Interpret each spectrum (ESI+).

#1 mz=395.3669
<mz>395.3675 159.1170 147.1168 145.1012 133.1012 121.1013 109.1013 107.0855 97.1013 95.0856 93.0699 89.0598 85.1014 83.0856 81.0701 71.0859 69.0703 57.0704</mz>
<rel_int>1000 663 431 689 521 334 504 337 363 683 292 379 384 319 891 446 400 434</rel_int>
<assignment>"precursor" "C12H15+" "C11H15+" "C11H13+" "" "" "C8H13+" "C8H11+" "C7H13+" "C7H11+" "C7H9+" "" "C6H13+" "C6H11+" "C6H9+" "C5H11+" "C5H9+" "C4H9+"</assignment>
Identity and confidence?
C29H47+; most likely C29H50O2 as [M+H-2H2O]+. No structure assigned. Likely class: Steroids and steroid derivatives. Retention time: 5.7 min.

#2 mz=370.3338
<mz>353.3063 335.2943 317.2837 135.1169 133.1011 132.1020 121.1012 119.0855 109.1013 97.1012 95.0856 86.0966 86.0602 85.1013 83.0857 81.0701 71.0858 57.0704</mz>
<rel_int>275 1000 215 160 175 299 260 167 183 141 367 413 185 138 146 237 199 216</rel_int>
<assignment>"C22H41O3+ (loss of NH3)" "C22H39O2+ (loss of H2O + NH3)" "C22H37O+ (loss of 2 H2O + NH3)" "C10H15+" "" "" "" "C9H11+" "C8H13+" "C7H13+" "C7H11+" "" "" "C6H13+" "C6H11+" "C6H9+" "C5H11+" "C4H9+"</assignment>
What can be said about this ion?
Ion formula probably C22H44NO3+. This scan alone may not settle the call. Retention time: 5.7 min.

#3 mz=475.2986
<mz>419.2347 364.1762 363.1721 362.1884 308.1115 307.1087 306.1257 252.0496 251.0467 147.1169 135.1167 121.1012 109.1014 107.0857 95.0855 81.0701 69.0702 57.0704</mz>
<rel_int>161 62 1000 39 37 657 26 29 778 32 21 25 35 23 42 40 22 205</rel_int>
<assignment>"C24H36O4P+ (loss of C4H8)" "" "C20H28O4P+" "" "" "C16H20O4P+" "" "" "C12H12O4P+" "" "" "" "" "" "C7H11+" "" "" "C4H9+"</assignment>
What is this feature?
[M+H]+ of C28H43O4P; best candidate, uncertain: bis(2,4-ditert-butylphenyl) hydrogen phosphate, CC(C)(C)c1ccc(OP(=O)(O)Oc2ccc(C(C)(C)C)cc2C(C)(C)C)c(C(C)(C)C)c1. Retention time: 5.7 min.
Candidates for C28H43O4P [M+H]+, with the chance of each: bis(2,4-ditert-butylphenyl) hydrogen phosphate, CC(C)(C)c1ccc(OP(=O)(O)Oc2ccc(C(C)(C)C)cc2C(C)(C)C)c(C(C)(C)C)c1 57% | other 43%

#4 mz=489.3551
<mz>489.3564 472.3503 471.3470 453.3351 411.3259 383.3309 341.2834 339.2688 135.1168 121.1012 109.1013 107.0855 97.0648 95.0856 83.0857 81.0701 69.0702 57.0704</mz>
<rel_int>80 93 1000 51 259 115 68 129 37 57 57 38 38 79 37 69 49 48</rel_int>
<assignment>"precursor" "" "C30H47O4+ (loss of H2O)" "C30H45O3+ (loss of 2 H2O)" "C28H43O2+ (loss of C2H6O3)" "C27H43O+" "C24H37O+" "C24H35O+" "" "" "C8H13+" "" "" "C7H11+" "" "C6H9+" "C5H9+" "C4H9+"</assignment>
What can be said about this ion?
Ion formula probably C30H49O5+. Retention time: 5.7 min.

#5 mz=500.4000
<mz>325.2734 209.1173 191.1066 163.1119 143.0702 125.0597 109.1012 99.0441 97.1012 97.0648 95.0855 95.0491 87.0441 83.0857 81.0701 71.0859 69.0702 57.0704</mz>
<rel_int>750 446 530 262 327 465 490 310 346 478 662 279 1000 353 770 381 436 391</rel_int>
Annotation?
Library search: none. No formula scored well. Fragments with one fitting formula: 109.1012 C8H13+, 97.1012 C7H13+, 95.0855 C7H11+, 87.0441 C4H7O2+, 83.0857 C6H11+, 81.0701 C6H9+, 71.0859 C5H11+, 69.0702 C5H9+, 57.0704 C4H9+. Retention time: 5.7 min.

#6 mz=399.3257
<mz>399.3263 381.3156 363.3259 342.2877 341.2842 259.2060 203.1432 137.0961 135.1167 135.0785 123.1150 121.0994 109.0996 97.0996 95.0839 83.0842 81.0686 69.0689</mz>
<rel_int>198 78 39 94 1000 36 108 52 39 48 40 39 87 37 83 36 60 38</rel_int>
<assignment>"precursor" "C27H41O+ (loss of H2O)" "" "" "C24H37O+ (loss of C3H6O)" "" "C14H19O+" "C9H13O+" "" "" "" "" "" "" "" "" "" ""</assignment>
Best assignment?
C27H43O2+; most likely C27H42O2 as [M+H]+. No structure assigned. Retention time: 5.7 min.

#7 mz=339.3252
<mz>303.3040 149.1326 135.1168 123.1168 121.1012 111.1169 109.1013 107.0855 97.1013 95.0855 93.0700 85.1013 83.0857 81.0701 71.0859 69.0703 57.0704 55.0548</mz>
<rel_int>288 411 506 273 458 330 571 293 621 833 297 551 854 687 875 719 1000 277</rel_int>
<assignment>"C22H39+ (loss of 2 H2O)" "C11H17+" "C10H15+" "C9H15+" "" "C8H15+" "C8H13+" "C8H11+" "C7H13+" "C7H11+" "C7H9+" "C6H13+" "C6H11+" "C6H9+" "C5H11+" "C5H9+" "C4H9+" "C4H7+"</assignment>
What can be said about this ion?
[M+H-H2O]+ of C22H44O3; a weak lead is 8-hydroxydocosanoic acid, CCCCCCCCCCCCCCC(O)CCCCCCC(=O)O or something close to it. Retention time: 5.8 min.

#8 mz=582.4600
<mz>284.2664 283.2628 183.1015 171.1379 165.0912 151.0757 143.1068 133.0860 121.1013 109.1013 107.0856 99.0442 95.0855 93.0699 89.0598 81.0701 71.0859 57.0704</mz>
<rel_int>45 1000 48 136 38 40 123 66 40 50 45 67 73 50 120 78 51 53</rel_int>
<assignment>"" "C18H35O2+" "C10H15O3+" "C10H19O2+" "" "C9H11O2+" "C8H15O2+" "" "" "C8H13+" "C8H11+" "C5H7O2+" "C7H11+" "C7H9+" "C4H9O2+" "C6H9+" "C5H11+" "C4H9+"</assignment>
What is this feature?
[M+NH4]+ of C30H60O9; a weak lead is CCCCCCCCCCCCCCCC(=O)OCCOCCOCCOCCOCCOCCOCCO or something close to it. Retention time: 5.8 min.
Candidates for C30H60O9 [M+NH4]+, with the chance of each: CCCCCCCCCCCCCCCC(=O)OCCOCCOCCOCCOCCOCCOCCO 65% | other 35%

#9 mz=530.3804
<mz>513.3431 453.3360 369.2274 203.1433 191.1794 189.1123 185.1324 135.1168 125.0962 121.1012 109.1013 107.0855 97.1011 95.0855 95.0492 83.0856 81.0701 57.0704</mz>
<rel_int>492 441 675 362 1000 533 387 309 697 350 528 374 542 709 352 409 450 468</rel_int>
<assignment>"" "C30H45O3+ (loss of C2H7NO2)" "" "C14H19O+" "C14H23+" "C9H17O4+" "C14H17+" "C10H15+" "" "" "C8H13+" "C8H11+" "C7H13+" "C7H11+" "C6H7O+" "C6H11+" "C6H9+" "C4H9+"</assignment>
Which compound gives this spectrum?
C32H52NO5+; most likely C32H48O5 as [M+NH4]+. No structure assigned. This scan alone may not settle the call. Retention time: 5.8 min.

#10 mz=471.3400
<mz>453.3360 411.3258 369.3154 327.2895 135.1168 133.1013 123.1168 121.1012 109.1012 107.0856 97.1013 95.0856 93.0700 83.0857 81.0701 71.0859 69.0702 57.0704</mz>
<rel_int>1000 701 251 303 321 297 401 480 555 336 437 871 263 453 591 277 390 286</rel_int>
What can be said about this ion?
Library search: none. No formula scored well. Fragments with one fitting formula: 135.1168 C10H15+, 123.1168 C9H15+, 109.1012 C8H13+, 107.0856 C8H11+, 97.1013 C7H13+, 95.0856 C7H11+, 93.0700 C7H9+, 83.0857 C6H11+, 81.0701 C6H9+, 71.0859 C5H11+, 69.0702 C5H9+, 57.0704 C4H9+. Retention time: 5.8 min.

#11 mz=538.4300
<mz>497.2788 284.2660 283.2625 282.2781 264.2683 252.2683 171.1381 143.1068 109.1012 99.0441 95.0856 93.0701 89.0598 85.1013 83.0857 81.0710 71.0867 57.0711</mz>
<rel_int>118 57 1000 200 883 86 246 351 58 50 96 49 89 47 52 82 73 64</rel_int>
<assignment>"" "" "C18H35O2+" "C18H36NO+" "C18H34N+" "C17H34N+" "C10H19O2+" "C8H15O2+" "C8H13+" "C5H7O2+" "C7H11+" "C7H9+" "" "C6H13+" "C6H11+" "" "" ""</assignment>
Identity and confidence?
Ion formula probably C28H60NO8+. This scan alone may not settle the call. Retention time: 5.8 min.

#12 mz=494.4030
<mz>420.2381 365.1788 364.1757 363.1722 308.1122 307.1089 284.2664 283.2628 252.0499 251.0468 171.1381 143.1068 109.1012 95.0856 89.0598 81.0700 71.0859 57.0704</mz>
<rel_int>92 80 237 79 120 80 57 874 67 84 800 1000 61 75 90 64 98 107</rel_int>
<assignment>"" "" "" "" "" "" "" "" "" "" "C10H19O2+" "C8H15O2+" "C8H13+" "C7H11+" "" "C6H9+" "C5H11+" "C4H9+"</assignment>
Which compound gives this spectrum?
C26H56NO7+; most likely C26H52O7 as [M+NH4]+. No structure assigned. This scan alone may not settle the call. Retention time: 5.8 min.
Candidates for C26H52O7 [M+NH4]+, with the chance of each: CCCCCCCCCCCCCCCC(=O)OCCOCCOCCOCCOCCO 38% | other 62%

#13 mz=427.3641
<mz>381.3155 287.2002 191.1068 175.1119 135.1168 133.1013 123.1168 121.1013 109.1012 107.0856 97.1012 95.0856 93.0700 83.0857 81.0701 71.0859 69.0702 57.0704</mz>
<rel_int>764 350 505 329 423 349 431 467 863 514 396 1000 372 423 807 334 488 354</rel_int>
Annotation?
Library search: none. Formula candidates: C23H47N4O3+ (score 0.20, explains 85%). Fragments with one fitting formula: 135.1168 C10H15+, 123.1168 C9H15+, 109.1012 C8H13+, 107.0856 C8H11+, 97.1012 C7H13+, 95.0856 C7H11+, 93.0700 C7H9+, 83.0857 C6H11+, 81.0701 C6H9+, 71.0859 C5H11+, 69.0702 C5H9+, 57.0704 C4H9+. Retention time: 5.8 min.

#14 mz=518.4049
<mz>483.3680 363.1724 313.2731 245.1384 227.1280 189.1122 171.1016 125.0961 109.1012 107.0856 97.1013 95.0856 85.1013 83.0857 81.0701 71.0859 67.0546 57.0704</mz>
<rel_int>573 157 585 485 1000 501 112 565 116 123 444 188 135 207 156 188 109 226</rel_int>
<assignment>"C28H51O6+ (loss of H2O + NH3)" "" "C19H37O3+" "C12H21O5+" "C12H19O4+" "C9H17O4+" "C9H15O3+" "" "C8H13+" "C8H11+" "C7H13+" "C7H11+" "C6H13+" "C6H11+" "C6H9+" "C5H11+" "C5H7+" "C4H9+"</assignment>
Annotation?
Ion formula probably C28H56NO7+. Retention time: 5.8 min.

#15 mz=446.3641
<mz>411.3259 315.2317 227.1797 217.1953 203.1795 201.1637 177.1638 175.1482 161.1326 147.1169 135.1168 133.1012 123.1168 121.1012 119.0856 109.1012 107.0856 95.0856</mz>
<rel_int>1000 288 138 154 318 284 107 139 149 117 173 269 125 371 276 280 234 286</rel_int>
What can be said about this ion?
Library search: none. Formula candidates: C28H48NO3+ (score 0.55, explains 97%). The first would be C28H47NO3 as [M+H]+. Assuming C28H48NO3+: fragments: 411.3259 C28H43O2+, 315.2317 C21H31O2+, 227.1797 C17H23+, 217.1953 C16H25+, 203.1795 C15H23+, 201.1637 C15H21+, 177.1638 C13H21+, 175.1482 C13H19+, 161.1326 C12H17+, 147.1169 C11H15+, 135.1168 C10H15+, 123.1168 C9H15+, 119.0856 C9H11+, 109.1012 C8H13+, 107.0856 C8H11+, 95.0856 C7H11+. Losses from the precursor: H2O + NH3 to 411.3259. Retention time: 5.8 min.

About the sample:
Organism or sample type: Homo sapiens
Mass spectrometer: Q Exactive
Extract: ethanol-water (9:1)
Method: C18 positive ESI, Q Exactive
Clinical group: healthy
Material: nasal cavity
Data set: Amerindians UrbanizationGradient
Tags: feces, urine, skin, urban
